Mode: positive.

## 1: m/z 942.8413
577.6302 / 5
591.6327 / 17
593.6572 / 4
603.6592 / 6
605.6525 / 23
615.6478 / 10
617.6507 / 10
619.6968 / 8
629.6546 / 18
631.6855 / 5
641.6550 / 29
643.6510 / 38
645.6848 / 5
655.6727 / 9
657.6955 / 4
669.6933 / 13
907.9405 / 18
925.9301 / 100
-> Ion formula probably C60H112NO6+. Retention 72.7 min.

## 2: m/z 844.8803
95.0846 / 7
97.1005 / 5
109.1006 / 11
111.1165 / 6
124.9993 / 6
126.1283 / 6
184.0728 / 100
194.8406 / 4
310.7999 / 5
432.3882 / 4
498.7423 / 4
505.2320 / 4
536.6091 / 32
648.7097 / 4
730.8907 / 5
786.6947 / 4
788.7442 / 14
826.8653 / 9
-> Small ions: 111.1165 C8H15+, 109.1006 C8H13+, 95.0846 C7H11+. Retention 72.9 min.

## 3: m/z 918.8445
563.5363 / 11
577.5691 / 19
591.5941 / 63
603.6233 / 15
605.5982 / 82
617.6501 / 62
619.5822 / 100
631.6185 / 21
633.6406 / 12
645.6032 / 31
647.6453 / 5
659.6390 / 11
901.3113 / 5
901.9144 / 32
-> Ion formula probably C58H112NO6+. Retention 73.1 min.

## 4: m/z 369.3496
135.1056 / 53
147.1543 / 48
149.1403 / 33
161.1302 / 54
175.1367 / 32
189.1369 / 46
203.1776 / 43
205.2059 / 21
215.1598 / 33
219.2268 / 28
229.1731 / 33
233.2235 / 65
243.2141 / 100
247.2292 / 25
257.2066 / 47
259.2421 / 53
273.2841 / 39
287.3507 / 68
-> Ion formula C27H45+; adduct and structure open. A better scan would help confirm this. Much of the strong signal is not assigned to this ion. Retention 73.6 min.

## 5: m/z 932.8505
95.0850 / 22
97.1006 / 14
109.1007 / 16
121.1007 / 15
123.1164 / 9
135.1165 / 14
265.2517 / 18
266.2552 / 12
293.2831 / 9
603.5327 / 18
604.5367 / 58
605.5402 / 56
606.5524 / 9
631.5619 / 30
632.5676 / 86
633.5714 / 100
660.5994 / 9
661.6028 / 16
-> Ion formula probably C59H112NO6+. What was isolated is the M+2 isotope of that ion. Retention 72.8 min.

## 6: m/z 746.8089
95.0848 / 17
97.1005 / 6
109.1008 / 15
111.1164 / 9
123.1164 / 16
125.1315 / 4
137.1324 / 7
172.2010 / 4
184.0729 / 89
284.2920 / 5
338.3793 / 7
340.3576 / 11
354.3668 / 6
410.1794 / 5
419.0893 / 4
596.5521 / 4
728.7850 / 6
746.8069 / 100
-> Small ions: 137.1324 C10H17+, 123.1164 C9H15+, 111.1164 C8H15+, 109.1008 C8H13+, 97.1005 C7H13+, 95.0848 C7H11+. Retention 73.6 min.

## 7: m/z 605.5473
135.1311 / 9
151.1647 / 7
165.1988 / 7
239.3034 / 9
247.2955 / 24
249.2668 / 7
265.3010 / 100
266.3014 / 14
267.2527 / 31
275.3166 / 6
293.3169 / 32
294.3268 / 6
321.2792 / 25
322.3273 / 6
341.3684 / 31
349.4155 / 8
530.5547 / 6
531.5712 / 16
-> Ion formula C39H73O4+; adduct and structure open. A better scan would help confirm this. Retention 72.9 min.

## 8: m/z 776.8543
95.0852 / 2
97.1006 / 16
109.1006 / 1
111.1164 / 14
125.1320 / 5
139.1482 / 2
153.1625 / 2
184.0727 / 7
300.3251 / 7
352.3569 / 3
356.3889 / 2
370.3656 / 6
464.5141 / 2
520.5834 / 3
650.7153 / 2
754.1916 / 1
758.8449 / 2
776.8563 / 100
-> Precursor loses H2O to 758.8449. Small ions: 139.1482 C10H19+, 125.1320 C9H17+, 111.1164 C8H15+, 109.1006 C8H13+, 97.1006 C7H13+, 95.0852 C7H11+. Retention 73.5 min.

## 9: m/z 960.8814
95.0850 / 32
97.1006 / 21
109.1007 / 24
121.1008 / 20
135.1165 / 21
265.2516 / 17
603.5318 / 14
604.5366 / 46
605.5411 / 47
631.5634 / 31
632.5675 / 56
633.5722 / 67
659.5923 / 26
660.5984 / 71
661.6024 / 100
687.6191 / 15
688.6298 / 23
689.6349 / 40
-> Ion formula C61H116NO6+; adduct and structure open. What was isolated is the M+2 isotope of that ion. Retention 73.4 min.

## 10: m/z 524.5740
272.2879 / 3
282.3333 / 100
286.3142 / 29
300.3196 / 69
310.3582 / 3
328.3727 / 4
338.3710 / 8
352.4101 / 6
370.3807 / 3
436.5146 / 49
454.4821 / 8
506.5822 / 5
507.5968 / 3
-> Ion formula C35H74NO+; adduct and structure open. A better scan would help confirm this. Much of the strong signal is not assigned to this ion. Retention 72.9 min.

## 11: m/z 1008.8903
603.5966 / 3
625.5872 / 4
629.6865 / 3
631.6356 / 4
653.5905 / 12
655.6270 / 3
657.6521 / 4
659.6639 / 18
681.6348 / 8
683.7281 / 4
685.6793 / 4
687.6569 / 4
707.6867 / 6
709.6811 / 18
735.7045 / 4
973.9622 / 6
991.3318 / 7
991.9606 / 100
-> Ion formula C65H118NO6+; adduct and structure open. A better scan would help confirm this. Much of the strong signal is not assigned to this ion. Retention 73.2 min.

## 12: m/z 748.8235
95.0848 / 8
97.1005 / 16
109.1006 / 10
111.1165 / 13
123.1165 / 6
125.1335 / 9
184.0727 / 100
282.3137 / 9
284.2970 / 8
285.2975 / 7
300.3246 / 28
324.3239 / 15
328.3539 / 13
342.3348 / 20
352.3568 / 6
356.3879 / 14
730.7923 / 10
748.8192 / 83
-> Small ions: 123.1165 C9H15+, 111.1165 C8H15+, 109.1006 C8H13+, 97.1005 C7H13+, 95.0848 C7H11+. Retention 73.2 min.

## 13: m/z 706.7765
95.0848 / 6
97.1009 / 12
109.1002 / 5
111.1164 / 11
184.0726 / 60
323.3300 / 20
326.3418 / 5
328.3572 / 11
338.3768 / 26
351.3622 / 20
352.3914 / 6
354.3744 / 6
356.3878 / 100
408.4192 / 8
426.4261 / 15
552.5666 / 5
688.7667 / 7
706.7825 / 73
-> Small ions: 111.1164 C8H15+, 109.1002 C8H13+, 97.1009 C7H13+, 95.0848 C7H11+. Retention 73.1 min.

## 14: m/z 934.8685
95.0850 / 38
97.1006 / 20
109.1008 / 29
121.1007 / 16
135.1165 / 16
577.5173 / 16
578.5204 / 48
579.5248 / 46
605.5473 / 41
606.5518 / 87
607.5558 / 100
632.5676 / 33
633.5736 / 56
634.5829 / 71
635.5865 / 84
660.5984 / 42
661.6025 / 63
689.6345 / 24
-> Ion formula probably C59H114NO6+. What was isolated is the M+2 isotope of that ion. Retention 73.4 min.

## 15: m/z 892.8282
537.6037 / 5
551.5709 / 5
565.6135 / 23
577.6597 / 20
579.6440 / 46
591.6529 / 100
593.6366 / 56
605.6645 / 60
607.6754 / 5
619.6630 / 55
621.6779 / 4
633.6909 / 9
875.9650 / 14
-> Ion formula probably C56H110NO6+. Retention 73.1 min.

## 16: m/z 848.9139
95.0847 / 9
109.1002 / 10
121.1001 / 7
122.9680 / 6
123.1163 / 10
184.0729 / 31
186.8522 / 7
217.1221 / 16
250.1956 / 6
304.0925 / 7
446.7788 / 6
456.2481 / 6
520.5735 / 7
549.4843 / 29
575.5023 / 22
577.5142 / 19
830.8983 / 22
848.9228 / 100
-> Small ions: 123.1163 C9H15+, 121.1001 C9H13+, 95.0847 C7H11+. Retention 73.2 min.

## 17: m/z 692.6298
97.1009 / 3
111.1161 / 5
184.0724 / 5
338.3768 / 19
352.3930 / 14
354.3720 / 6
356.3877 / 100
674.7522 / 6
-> Ion formula C47H82NO2+; adduct and structure open. A better scan would help confirm this. Retention 73.5 min.
Peaks: m/z 356.3877 C23H50NO+; m/z 354.3720 C23H48NO+; m/z 352.3930 C24H50N+; m/z 338.3768 C23H48N+; m/z 111.1161 C8H15+

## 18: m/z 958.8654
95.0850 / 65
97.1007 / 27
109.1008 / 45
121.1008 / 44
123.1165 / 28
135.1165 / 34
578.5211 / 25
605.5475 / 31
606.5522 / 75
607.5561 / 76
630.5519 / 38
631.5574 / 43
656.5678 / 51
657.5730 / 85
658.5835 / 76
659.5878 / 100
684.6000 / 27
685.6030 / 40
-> Ion formula C61H114NO6+; adduct and structure open. What was isolated is the M+2 isotope of that ion. Retention 73.0 min.

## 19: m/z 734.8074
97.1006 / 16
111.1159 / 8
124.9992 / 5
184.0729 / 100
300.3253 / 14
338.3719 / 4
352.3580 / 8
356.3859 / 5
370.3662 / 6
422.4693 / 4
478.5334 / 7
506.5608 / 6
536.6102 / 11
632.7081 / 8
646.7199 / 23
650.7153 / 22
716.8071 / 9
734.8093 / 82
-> Small ions: 111.1159 C8H15+, 97.1006 C7H13+. Retention 72.8 min.

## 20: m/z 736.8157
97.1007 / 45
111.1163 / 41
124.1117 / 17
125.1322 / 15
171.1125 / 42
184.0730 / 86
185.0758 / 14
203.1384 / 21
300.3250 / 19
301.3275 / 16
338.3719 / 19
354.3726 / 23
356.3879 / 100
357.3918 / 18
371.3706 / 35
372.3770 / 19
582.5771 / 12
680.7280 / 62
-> Small ions: 171.1125 C8H15N2O2+, 125.1322 C9H17+, 124.1117 C8H14N+, 111.1163 C8H15+, 97.1007 C7H13+. Retention 73.0 min.

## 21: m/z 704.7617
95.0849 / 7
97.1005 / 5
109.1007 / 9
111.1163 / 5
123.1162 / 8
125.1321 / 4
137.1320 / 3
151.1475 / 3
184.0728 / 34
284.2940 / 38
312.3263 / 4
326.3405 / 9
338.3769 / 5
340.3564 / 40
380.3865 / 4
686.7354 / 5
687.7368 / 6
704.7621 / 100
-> Precursor loses NH3 to 687.7368. Small ions: 151.1475 C11H19+, 137.1320 C10H17+, 125.1321 C9H17+, 123.1162 C9H15+, 111.1163 C8H15+, 109.1007 C8H13+, 97.1005 C7H13+, 95.0849 C7H11+. Retention 72.7 min.

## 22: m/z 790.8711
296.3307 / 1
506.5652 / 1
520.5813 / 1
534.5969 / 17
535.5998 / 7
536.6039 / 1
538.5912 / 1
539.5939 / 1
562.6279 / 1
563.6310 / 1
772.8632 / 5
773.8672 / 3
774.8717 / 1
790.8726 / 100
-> Tentatively N,N-dioctadecyloctadecan-1-amine oxide, CCCCCCCCCCCCCCCCCC[N+]([O-])(CCCCCCCCCCCCCCCCCC)CCCCCCCCCCCCCCCCCC or a related isomer (C54H111NO, [M+H]+). Retention 73.5 min.
Peaks: m/z 790.8726 precursor; m/z 772.8632 C54H110N+ (H2O lost); m/z 562.6279 C39H80N+; m/z 538.5912 C36H76NO+; m/z 534.5969 C37H76N+; m/z 520.5813 C36H74N+; m/z 506.5652 C35H72N+; m/z 296.3307 C20H42N+
Chance of each structure for C54H111NO [M+H]+: N,N-dioctadecyloctadecan-1-amine oxide, CCCCCCCCCCCCCCCCCC[N+]([O-])(CCCCCCCCCCCCCCCCCC)CCCCCCCCCCCCCCCCCC, p=60%; none of these, p=40%

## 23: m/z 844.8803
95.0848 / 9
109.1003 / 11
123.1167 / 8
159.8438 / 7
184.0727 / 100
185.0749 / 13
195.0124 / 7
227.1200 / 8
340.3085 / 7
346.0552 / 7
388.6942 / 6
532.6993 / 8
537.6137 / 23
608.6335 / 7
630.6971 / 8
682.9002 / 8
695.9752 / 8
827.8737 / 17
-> Small ions: 123.1167 C9H15+, 109.1003 C8H13+, 95.0848 C7H11+. Retention 72.9 min.

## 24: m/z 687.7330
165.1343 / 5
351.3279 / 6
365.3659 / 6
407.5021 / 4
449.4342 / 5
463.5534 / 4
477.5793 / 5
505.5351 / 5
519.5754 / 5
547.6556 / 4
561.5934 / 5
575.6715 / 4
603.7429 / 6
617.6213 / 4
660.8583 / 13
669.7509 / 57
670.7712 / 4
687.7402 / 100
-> Reads as inorganic or metal-containing ion. Retention 72.9 min.

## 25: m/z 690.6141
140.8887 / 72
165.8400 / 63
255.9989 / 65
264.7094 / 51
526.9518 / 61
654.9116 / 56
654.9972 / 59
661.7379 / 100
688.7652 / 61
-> Ion formula probably C47H80NO2+. A better scan would help confirm this. Retention 72.8 min.

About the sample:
Sample origin: Homo sapiens
Instrument: LTQ Orbitrap Velos
Preparation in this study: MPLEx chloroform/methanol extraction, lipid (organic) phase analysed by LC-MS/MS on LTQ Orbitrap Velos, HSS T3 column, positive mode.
Run details: treatment: icMERS-CoV infection; method: lipidomics, positive mode, HSS T3 column, LTQ Orbitrap Velos; material: primary human microvascular endothelial cells; extract: MPLEx chloroform phase (lipids); time: 24 h
Data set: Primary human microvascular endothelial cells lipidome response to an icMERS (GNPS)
